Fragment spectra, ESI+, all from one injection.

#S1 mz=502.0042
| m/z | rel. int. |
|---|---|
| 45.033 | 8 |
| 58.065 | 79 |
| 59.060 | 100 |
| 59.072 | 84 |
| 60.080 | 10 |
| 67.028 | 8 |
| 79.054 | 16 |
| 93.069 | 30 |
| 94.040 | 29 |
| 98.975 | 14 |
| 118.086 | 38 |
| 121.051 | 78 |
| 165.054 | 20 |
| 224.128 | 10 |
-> Fragments with one fitting formula: 121.051 C5H5N4+, 118.086 C5H12NO2+, 94.040 C4H4N3+, 79.054 C6H7+, 59.060 C2H7N2+, 58.065 C3H8N+. RT 189 s.

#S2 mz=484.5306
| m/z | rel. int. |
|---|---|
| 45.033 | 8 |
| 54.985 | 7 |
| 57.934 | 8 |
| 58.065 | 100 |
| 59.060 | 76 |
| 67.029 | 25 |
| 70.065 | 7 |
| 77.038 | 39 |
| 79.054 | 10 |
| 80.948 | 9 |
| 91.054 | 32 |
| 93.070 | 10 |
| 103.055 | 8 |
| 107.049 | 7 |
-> Fragments with one fitting formula: 107.049 C7H7O+, 93.070 C7H9+, 91.054 C7H7+, 79.054 C6H7+, 77.038 C6H5+, 70.065 C4H8N+, 67.029 C3H3N2+, 59.060 C2H7N2+, 58.065 C3H8N+, 45.033 C2H5O+. Often a marker: 91.054 (benzyl or tropylium); isomers are possible. Tentative formulas, best first: C29H66N5+ 0.22. RT 190 s.

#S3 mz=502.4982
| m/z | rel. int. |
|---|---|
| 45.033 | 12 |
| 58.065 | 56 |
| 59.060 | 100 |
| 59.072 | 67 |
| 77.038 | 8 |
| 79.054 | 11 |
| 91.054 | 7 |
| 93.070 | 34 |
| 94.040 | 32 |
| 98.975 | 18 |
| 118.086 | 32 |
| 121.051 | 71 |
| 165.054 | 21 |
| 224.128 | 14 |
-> Fragments with one fitting formula: 121.051 C5H5N4+, 118.086 C5H12NO2+, 94.040 C4H4N3+, 93.070 C7H9+, 91.054 C7H7+, 79.054 C6H7+, 59.060 C2H7N2+, 58.065 C3H8N+. RT 196 s.

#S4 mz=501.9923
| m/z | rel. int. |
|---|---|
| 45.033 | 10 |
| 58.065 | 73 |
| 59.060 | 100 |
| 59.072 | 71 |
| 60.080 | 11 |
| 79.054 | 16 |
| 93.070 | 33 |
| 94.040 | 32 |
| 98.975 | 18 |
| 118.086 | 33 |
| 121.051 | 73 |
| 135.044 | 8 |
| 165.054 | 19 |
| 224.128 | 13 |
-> Fragments with one fitting formula: 121.051 C5H5N4+, 118.086 C5H12NO2+, 94.040 C4H4N3+, 93.070 C7H9+, 79.054 C6H7+, 59.060 C2H7N2+, 58.065 C3H8N+. RT 200 s.

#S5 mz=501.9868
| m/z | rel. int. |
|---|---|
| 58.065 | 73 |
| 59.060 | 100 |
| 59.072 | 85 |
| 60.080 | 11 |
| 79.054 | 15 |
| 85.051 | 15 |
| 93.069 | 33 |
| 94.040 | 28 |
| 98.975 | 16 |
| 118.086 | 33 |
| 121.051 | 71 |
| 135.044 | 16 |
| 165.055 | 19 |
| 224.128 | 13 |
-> Fragments with one fitting formula: 121.051 C5H5N4+, 118.086 C5H12NO2+, 94.040 C4H4N3+, 79.054 C6H7+, 59.060 C2H7N2+, 58.065 C3H8N+. RT 209 s.

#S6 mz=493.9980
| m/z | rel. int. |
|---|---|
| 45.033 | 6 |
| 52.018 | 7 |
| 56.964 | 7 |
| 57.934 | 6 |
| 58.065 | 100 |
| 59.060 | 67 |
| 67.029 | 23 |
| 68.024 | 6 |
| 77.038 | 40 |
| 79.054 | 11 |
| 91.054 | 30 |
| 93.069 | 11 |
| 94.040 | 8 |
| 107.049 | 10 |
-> Fragments with one fitting formula: 107.049 C7H7O+, 91.054 C7H7+, 77.038 C6H5+, 68.024 C2H2N3+, 67.029 C3H3N2+, 59.060 C2H7N2+, 58.065 C3H8N+. Often a marker: 91.054 (benzyl or tropylium); isomers are possible. RT 210 s.

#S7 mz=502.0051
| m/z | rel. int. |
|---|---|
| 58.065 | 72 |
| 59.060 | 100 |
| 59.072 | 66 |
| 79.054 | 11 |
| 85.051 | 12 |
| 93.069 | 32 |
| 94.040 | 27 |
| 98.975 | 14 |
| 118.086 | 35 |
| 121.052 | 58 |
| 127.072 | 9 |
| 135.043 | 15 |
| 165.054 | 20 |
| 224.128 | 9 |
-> Fragments with one fitting formula: 118.086 C5H12NO2+, 94.040 C4H4N3+, 79.054 C6H7+, 59.060 C2H7N2+, 58.065 C3H8N+. RT 212 s.

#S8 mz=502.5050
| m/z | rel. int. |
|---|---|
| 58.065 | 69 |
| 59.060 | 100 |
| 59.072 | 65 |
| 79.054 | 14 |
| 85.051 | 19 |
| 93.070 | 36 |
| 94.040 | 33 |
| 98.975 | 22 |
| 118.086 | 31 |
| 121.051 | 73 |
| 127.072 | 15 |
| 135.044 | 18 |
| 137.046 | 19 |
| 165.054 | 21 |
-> Fragments with one fitting formula: 137.046 C5H5N4O+, 121.051 C5H5N4+, 118.086 C5H12NO2+, 94.040 C4H4N3+, 93.070 C7H9+, 79.054 C6H7+, 59.060 C2H7N2+, 58.065 C3H8N+. RT 216 s.

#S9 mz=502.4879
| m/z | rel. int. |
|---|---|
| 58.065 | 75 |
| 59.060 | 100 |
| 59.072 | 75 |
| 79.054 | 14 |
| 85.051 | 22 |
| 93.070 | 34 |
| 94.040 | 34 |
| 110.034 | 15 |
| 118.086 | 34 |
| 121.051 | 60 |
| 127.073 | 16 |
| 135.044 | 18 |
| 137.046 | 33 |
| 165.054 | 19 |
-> Fragments with one fitting formula: 137.046 C5H5N4O+, 118.086 C5H12NO2+, 94.040 C4H4N3+, 93.070 C7H9+, 79.054 C6H7+, 59.060 C2H7N2+, 58.065 C3H8N+. RT 219 s.

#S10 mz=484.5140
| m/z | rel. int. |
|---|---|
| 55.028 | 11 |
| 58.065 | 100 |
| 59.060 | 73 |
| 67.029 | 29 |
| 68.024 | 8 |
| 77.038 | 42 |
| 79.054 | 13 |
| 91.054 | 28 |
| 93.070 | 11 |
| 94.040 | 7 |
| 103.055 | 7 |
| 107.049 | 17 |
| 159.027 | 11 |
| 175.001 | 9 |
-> Fragments with one fitting formula: 107.049 C7H7O+, 94.040 C4H4N3+, 93.070 C7H9+, 91.054 C7H7+, 79.054 C6H7+, 77.038 C6H5+, 68.024 C2H2N3+, 59.060 C2H7N2+, 58.065 C3H8N+. Often a marker: 91.054 (benzyl or tropylium); isomers are possible. RT 221 s.

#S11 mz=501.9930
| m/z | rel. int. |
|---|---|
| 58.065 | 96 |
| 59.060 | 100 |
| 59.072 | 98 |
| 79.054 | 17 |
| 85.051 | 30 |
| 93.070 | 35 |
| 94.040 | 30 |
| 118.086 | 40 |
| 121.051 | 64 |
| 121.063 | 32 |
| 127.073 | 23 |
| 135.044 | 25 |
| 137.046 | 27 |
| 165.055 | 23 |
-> Fragments with one fitting formula: 137.046 C5H5N4O+, 121.051 C5H5N4+, 118.086 C5H12NO2+, 94.040 C4H4N3+, 93.070 C7H9+, 79.054 C6H7+, 59.060 C2H7N2+, 58.065 C3H8N+. RT 226 s.

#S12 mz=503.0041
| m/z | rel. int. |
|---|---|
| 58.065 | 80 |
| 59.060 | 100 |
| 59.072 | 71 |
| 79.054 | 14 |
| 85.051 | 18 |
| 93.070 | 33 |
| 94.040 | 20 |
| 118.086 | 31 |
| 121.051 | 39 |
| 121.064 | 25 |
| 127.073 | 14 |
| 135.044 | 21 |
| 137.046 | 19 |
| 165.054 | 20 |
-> Fragments with one fitting formula: 137.046 C5H5N4O+, 121.051 C5H5N4+, 118.086 C5H12NO2+, 94.040 C4H4N3+, 93.070 C7H9+, 79.054 C6H7+, 59.060 C2H7N2+, 58.065 C3H8N+. RT 230 s.

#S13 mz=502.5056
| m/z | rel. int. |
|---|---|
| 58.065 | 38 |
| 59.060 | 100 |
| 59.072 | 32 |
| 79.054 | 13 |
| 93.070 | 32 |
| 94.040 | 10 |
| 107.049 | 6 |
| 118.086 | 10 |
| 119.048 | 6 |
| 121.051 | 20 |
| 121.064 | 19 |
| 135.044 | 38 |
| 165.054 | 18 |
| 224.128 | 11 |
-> Fragments with one fitting formula: 121.051 C5H5N4+, 118.086 C5H12NO2+, 107.049 C7H7O+, 94.040 C4H4N3+, 93.070 C7H9+, 79.054 C6H7+, 59.060 C2H7N2+, 58.065 C3H8N+. RT 245 s.

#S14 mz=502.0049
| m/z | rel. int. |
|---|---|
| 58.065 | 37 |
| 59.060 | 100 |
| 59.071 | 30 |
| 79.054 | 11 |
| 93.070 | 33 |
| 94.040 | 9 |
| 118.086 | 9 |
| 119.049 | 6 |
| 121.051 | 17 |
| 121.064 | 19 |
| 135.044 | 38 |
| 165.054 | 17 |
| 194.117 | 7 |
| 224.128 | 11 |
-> Fragments with one fitting formula: 121.051 C5H5N4+, 118.086 C5H12NO2+, 94.040 C4H4N3+, 93.070 C7H9+, 59.060 C2H7N2+, 58.065 C3H8N+. RT 248 s.

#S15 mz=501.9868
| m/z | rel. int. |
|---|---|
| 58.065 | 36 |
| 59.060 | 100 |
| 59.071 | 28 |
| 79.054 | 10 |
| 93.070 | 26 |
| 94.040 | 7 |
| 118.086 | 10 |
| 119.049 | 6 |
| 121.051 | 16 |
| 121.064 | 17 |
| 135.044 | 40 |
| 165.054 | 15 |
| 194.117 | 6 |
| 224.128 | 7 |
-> Fragments with one fitting formula: 121.051 C5H5N4+, 118.086 C5H12NO2+, 93.070 C7H9+, 59.060 C2H7N2+, 58.065 C3H8N+. RT 250 s.

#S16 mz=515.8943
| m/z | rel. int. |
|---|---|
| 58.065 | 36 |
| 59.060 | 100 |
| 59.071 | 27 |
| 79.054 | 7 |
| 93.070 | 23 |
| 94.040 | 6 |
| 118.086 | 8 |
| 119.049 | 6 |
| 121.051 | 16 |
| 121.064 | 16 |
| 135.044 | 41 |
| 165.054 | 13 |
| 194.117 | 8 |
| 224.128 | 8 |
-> Fragments with one fitting formula: 121.051 C5H5N4+, 119.049 C8H7O+, 118.086 C5H12NO2+, 94.040 C4H4N3+, 93.070 C7H9+, 59.060 C2H7N2+, 58.065 C3H8N+. RT 252 s.

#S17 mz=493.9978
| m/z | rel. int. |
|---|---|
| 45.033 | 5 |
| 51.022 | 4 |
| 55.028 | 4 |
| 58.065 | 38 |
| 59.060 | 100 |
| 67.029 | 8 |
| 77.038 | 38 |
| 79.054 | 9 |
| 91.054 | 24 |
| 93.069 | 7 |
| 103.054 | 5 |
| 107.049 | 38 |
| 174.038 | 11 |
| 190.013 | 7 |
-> Fragments with one fitting formula: 107.049 C7H7O+, 91.054 C7H7+, 79.054 C6H7+, 77.038 C6H5+, 59.060 C2H7N2+, 58.065 C3H8N+. Often a marker: 91.054 (benzyl or tropylium); isomers are possible. RT 254 s.

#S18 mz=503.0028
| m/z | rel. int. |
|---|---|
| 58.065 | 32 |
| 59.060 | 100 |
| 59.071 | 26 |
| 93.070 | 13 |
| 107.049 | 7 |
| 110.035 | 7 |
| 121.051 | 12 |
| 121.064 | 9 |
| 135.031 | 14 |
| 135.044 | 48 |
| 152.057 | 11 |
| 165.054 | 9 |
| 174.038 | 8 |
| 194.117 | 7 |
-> Tentative formulas, best first: C12H17N4O12P2S+ 0.64. If right, neutral C12H16N4O12P2S, [M+H]+. Under C12H17N4O12P2S+: fragment formulas: 194.117 C11H16NO2+, 135.031 C5H3N4O+, 121.051 C5H5N4+, 110.035 C4H4N3O+, 93.070 C7H9+, 59.060 C2H7N2+, 58.065 C3H8N+. RT 259 s.

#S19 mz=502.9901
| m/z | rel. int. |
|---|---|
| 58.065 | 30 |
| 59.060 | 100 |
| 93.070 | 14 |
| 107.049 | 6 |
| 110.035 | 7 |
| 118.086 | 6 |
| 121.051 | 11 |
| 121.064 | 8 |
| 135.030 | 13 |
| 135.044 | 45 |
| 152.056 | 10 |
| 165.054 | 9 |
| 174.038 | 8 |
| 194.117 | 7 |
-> Fragments with one fitting formula: 135.030 C5H3N4O+, 121.051 C5H5N4+, 118.086 C5H12NO2+, 110.035 C4H4N3O+, 107.049 C7H7O+, 93.070 C7H9+, 59.060 C2H7N2+, 58.065 C3H8N+. RT 260 s.

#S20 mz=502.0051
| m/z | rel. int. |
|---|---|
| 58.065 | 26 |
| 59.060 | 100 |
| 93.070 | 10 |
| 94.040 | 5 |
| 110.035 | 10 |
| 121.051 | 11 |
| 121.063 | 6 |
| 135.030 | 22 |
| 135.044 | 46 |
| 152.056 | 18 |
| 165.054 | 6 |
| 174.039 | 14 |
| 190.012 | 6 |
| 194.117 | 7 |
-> Fragments with one fitting formula: 135.030 C5H3N4O+, 121.051 C5H5N4+, 110.035 C4H4N3O+, 94.040 C4H4N3+, 93.070 C7H9+, 59.060 C2H7N2+, 58.065 C3H8N+. RT 269 s.

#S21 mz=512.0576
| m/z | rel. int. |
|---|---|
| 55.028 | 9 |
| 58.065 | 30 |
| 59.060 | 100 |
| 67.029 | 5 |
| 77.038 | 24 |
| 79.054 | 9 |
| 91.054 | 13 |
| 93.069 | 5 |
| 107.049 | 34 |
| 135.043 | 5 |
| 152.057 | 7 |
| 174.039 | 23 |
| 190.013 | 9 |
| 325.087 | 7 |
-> Fragments with one fitting formula: 107.049 C7H7O+, 91.054 C7H7+, 79.054 C6H7+, 77.038 C6H5+, 59.060 C2H7N2+, 58.065 C3H8N+. Tentative formulas, best first: C14H20N5O12P2+ 0.41. RT 269 s.

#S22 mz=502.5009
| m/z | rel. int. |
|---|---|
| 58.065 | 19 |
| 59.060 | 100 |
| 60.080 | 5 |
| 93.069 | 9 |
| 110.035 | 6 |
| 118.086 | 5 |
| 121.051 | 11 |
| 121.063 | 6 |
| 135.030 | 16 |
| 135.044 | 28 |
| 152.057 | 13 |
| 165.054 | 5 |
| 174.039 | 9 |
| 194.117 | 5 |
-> Fragments with one fitting formula: 135.030 C5H3N4O+, 121.051 C5H5N4+, 118.086 C5H12NO2+, 110.035 C4H4N3O+, 59.060 C2H7N2+, 58.065 C3H8N+. RT 272 s.

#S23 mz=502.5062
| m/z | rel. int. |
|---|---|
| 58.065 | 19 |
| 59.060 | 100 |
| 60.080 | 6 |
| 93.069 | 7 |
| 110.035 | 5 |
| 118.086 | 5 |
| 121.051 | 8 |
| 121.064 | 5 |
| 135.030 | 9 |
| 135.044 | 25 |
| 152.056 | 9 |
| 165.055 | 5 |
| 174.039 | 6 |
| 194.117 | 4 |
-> Fragments with one fitting formula: 135.030 C5H3N4O+, 121.051 C5H5N4+, 59.060 C2H7N2+, 58.065 C3H8N+. RT 273 s.

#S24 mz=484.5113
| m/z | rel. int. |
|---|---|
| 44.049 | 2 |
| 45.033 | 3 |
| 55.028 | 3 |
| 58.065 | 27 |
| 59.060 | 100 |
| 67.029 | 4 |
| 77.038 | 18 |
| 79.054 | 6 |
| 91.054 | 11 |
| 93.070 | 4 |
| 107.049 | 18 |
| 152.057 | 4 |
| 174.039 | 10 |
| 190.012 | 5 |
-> Fragments with one fitting formula: 107.049 C7H7O+, 91.054 C7H7+, 79.054 C6H7+, 77.038 C6H5+, 59.060 C2H7N2+, 58.065 C3H8N+. RT 273 s.

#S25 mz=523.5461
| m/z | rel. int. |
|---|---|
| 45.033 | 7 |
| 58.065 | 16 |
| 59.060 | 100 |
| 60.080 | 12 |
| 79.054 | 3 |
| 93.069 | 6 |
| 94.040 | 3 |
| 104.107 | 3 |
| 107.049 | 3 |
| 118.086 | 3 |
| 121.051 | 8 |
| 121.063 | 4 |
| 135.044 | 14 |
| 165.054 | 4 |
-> Fragments with one fitting formula: 121.051 C5H5N4+, 59.060 C2H7N2+, 58.065 C3H8N+. RT 279 s.

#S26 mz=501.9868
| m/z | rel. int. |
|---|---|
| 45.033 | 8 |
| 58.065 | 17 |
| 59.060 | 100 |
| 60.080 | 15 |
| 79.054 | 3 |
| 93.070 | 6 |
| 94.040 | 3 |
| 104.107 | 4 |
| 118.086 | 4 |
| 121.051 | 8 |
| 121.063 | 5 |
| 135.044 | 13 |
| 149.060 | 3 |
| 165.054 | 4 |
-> Fragments with one fitting formula: 121.051 C5H5N4+, 93.070 C7H9+, 59.060 C2H7N2+, 58.065 C3H8N+. RT 281 s.

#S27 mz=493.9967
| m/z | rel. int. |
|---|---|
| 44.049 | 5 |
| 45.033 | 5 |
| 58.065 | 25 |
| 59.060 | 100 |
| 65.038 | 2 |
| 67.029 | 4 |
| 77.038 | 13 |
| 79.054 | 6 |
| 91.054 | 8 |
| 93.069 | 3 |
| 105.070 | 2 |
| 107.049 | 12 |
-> Fragments with one fitting formula: 107.049 C7H7O+, 91.054 C7H7+, 77.038 C6H5+, 59.060 C2H7N2+, 58.065 C3H8N+. RT 281 s.

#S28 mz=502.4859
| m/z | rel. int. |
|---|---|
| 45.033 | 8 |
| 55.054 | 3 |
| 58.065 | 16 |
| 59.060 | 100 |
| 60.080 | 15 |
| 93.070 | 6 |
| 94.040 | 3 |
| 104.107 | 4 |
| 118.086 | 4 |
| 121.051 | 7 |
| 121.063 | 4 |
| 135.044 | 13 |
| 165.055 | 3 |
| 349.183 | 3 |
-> Fragments with one fitting formula: 121.051 C5H5N4+, 93.070 C7H9+, 59.060 C2H7N2+, 58.065 C3H8N+. RT 282 s.

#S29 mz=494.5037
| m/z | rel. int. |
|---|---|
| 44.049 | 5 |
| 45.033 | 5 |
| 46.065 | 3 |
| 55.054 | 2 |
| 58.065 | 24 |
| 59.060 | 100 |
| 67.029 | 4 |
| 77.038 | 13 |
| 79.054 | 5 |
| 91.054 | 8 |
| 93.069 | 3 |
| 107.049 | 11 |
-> Fragments with one fitting formula: 107.049 C7H7O+, 91.054 C7H7+, 77.038 C6H5+, 59.060 C2H7N2+, 58.065 C3H8N+. Tentative formulas, best first: C31H64N3O+ 0.38. RT 284 s.

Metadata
Species named by the depositors: Water
Preparation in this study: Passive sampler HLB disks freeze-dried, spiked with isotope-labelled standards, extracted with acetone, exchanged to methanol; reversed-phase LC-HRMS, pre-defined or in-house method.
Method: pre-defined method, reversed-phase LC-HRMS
Material: river water passive sampler extract
